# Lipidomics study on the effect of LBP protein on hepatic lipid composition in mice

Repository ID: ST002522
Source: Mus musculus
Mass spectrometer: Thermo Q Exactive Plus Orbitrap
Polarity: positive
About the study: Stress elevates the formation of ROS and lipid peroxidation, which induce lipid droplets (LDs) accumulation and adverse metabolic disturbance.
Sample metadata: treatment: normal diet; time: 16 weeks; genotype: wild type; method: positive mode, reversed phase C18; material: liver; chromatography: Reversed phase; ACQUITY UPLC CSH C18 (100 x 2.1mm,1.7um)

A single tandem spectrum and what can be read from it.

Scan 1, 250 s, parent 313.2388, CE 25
mass=81.0707, height=547 <C6H9+>;
mass=83.0864, height=452 <C6H11+>;
mass=85.1020, height=322 <C6H13+>;
mass=95.0865, height=782 <C7H11+>;
mass=97.1019, height=383 <C7H13+>;
mass=109.1020, height=469 <C8H13+>;
mass=123.1174, height=369 <C9H15+>;
mass=271.2277, height=999;
mass=277.2167, height=514;
mass=295.2281, height=760 <C18H31O3+ loss of H2O>
Annotation?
The ion is C18H33O4+. Estimated probability 0.99. The spectrum may be mixed.
